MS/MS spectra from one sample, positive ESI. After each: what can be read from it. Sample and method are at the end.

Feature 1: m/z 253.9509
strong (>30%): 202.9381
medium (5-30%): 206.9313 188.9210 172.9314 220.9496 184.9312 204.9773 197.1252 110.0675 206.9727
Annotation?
Reads as inorganic or metal-containing ion. (p = 0.65). RT 809 s.

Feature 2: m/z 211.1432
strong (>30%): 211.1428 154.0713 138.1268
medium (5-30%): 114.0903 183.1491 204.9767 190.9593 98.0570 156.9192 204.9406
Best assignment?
Best ion formula, uncertain: C11H19N2O2+. RT 813 s.

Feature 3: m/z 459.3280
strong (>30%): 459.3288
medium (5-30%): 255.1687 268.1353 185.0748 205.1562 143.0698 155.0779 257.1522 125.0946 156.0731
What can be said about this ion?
Fragments with one fitting formula: 143.0698 C7H11O3+. RT 536 s.

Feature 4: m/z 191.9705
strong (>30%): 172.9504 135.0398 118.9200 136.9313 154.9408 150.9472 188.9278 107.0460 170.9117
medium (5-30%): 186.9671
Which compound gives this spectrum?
Reads as inorganic or metal-containing ion. (p = 0.65). RT 799 s.

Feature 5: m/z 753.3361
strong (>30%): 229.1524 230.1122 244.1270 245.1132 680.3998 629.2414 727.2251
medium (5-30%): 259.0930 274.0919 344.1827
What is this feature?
Unassigned. RT 789 s.

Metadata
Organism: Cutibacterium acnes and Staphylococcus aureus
Instrument: maXis
Preparation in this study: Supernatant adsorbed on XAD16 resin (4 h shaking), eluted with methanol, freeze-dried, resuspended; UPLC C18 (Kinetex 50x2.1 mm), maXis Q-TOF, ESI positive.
Sample: setting: anaerobic culture; strain: KPA171202 and JE2; method: C18 reversed phase, ESI positive, maXis Q-TOF; treatment: coculture; material: culture supernatant XAD16 extract; medium: BHI liquid medium
Study: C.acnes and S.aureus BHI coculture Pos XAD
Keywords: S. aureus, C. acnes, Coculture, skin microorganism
